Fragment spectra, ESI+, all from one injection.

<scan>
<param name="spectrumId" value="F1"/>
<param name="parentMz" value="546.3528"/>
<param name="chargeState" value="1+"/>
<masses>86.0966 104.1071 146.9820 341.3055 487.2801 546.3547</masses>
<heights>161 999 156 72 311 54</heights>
<ann>"C5H12N+" "C5H14NO+" "C2H5NaO4P+" "C21H41O3+" "C23H45NaO7P+ loss of C3H9N" "precursor"</ann>
</scan>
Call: Ion C26H54NNaO7P+, likely [M+Na]+ of C26H54NO7P; structure open. Estimated probability 0.99. RT = 416 s

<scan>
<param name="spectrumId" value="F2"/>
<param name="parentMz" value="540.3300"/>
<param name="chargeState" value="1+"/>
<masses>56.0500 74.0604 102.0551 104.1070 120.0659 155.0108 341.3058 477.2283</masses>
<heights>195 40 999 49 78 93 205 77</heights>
<ann>"C3H6N+" "C3H8NO+" "C4H8NO2+" "C5H14NO+" "C4H10NO3+" "C3H8O5P+" "C21H41O3+" ""</ann>
</scan>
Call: Ion C25H51NO9P+, likely [M+H]+ of C25H50NO9P; structure open. Estimated probability 0.97. RT = 416 s.
Candidates for C25H50NO9P [M+H]+, with the chance of each: CCCCCCCCCCCCCCCCCC(=O)OCC(O)COP(=O)(O)OC(C)C(N)C(=O)O (0.28) | CCCCCCCCCCCCCCCCCC(=O)OCC(O)COP(=O)(O)OCC(NC)C(=O)O (0.09) | CCCCCCCCCCCCCCCCCC(=O)OCC(O)COP(=O)(O)OCC(N)C(=O)OC (0.03) | other (0.60)

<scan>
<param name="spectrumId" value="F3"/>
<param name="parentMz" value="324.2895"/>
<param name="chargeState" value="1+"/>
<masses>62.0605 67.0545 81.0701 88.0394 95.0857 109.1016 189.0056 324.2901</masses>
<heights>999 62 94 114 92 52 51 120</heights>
<ann>"C2H8NO+" "C5H7+" "C6H9+" "C3H6NO2+" "C7H11+" "C8H13+" "" "precursor"</ann>
</scan>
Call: Tentatively the lipid NAE 18:2 (C20H37NO2, [M+H]+). Estimated probability 0.66. RT = 416 s

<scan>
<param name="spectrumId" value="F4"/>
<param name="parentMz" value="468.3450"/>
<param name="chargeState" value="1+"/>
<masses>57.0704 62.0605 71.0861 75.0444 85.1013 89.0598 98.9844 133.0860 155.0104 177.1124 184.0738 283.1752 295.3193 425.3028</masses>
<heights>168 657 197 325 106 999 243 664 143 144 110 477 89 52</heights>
<ann>"C4H9+" "C2H8NO+" "C5H11+" "C3H7O2+" "C6H13+" "" "H4O4P+" "" "C3H8O5P+" "" "C5H15NO4P+" "" "" "C21H46O6P+ loss of C2H5N"</ann>
</scan>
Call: Tentatively the lipid LPE O-18:0 (C23H50NO6P, [M+H]+). Estimated probability 0.58. RT = 417 s

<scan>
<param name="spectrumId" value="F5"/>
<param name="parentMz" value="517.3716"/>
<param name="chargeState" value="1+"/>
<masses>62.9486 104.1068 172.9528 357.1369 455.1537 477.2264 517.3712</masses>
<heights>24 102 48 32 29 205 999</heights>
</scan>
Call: The ion is C26H54NaO8+. Another ion of the same compound would help confirm this. RT = 417 s

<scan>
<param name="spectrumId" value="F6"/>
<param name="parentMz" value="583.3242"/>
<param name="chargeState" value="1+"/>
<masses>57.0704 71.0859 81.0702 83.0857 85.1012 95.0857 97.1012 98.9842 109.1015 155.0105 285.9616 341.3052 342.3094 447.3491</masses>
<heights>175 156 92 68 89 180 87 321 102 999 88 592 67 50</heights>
<ann>"C4H9+" "C5H11+" "C6H9+" "C6H11+" "C6H13+" "C7H11+" "C7H13+" "H4O4P+" "C8H13+" "C3H8O5P+" "" "C21H41O3+" "" ""</ann>
</scan>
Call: Probably LPI 18:0, C27H53O12P, as [M+H-H2O]+. Estimated probability 0.81. RT = 418 s

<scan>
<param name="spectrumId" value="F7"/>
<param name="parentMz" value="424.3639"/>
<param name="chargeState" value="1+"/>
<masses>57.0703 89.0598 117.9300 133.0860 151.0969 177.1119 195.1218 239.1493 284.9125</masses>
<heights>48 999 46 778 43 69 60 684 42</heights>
<ann>"C4H9+" "" "" "" "C6H15O4+" "" "" "C10H23O6+" ""</ann>
</scan>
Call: [M+NH4]+ of C22H46O6; probably Laureth-5, CCCCCCCCCCCCOCCOCCOCCOCCOCCO or a near isomer. Likely class: Organooxygen compounds. Estimated probability 0.77. RT = 418 s.
Candidates for C22H46O6 [M+NH4]+, with the chance of each: Laureth-5, CCCCCCCCCCCCOCCOCCOCCOCCOCCO (0.48) | CCCCCCCCCCC(C)OCCOCCOCCOCCOCCO (0.17) | CCCCCCCCCC(CC)OCCOCCOCCOCCOCCO (0.09) | CCCCCCCC(CCCC)OCCOCCOCCOCCOCCO (0.04) | other (0.22)

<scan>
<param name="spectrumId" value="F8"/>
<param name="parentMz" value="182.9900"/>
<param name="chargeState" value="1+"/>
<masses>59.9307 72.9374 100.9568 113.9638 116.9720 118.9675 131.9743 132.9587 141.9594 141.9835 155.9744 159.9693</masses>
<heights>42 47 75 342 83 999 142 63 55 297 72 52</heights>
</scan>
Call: Reads as inorganic or metal-containing ion. Estimated probability 0.80. RT = 419 s

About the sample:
Sample origin: Mus musculus
Mass spectrometer: Q Exactive
Extract: methanol-water (1:1)
Material: ileum
Method: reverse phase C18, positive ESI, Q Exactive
Title: ABX 3D Mouse Plates 1-16
MassIVE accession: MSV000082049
